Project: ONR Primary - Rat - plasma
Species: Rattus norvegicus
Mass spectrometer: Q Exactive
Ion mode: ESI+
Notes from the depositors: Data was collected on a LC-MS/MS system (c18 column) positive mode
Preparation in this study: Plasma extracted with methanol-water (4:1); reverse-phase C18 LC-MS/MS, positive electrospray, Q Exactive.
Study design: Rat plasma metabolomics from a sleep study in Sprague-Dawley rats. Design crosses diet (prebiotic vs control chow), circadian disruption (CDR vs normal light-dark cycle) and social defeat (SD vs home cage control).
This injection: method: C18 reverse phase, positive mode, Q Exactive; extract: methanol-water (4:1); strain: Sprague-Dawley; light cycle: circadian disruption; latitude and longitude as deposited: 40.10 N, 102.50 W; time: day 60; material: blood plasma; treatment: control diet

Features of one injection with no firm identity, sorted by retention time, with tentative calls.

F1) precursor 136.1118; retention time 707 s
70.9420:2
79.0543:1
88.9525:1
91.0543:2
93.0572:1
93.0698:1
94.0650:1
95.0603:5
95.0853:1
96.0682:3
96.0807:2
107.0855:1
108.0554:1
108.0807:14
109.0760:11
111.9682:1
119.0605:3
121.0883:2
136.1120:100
Mass differences fit C2H4 to 108.0807, C2H7N to 91.0543. Fragments: 108.0807 C7H10N+, 96.0807 C6H10N+, 91.0543 C7H7+. The ion is C9H14N+.

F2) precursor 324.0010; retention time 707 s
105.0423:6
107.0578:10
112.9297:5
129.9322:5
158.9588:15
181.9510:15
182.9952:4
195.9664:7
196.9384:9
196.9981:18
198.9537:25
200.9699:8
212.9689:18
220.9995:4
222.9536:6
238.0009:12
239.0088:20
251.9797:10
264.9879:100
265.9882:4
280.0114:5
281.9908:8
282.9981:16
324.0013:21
Mass differences fit C3H2O3 to 238.0009. Formula candidates: C10H11ClF3KNO3+ (85% of fragment height).

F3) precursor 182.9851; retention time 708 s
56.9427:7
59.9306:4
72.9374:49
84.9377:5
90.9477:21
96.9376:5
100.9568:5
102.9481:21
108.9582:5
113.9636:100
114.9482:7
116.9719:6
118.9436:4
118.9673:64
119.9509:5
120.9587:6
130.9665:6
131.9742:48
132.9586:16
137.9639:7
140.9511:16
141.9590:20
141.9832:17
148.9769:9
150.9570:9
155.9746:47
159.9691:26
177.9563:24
Likely inorganic or metal-containing ion.

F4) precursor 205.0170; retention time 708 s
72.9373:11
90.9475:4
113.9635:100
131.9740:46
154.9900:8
Likely inorganic or metal-containing ion.

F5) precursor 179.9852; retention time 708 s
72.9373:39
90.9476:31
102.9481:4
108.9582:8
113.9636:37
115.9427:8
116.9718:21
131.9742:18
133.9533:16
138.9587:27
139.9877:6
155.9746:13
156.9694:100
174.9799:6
Reads as iron adduct ion (FeC5H6N3O+).

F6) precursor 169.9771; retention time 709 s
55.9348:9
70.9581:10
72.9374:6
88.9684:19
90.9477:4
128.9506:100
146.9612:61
Likely inorganic or metal-containing ion.

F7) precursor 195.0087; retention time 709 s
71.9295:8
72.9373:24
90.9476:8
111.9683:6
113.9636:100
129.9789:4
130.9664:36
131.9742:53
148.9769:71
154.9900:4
Likely inorganic or metal-containing ion.

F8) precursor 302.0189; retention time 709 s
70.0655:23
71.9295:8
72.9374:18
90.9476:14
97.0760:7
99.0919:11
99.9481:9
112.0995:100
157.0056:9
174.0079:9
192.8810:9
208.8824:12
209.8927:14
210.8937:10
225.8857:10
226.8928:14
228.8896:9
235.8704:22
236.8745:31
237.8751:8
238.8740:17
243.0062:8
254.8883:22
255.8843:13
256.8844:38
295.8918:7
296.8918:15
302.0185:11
Likely inorganic or metal-containing ion.
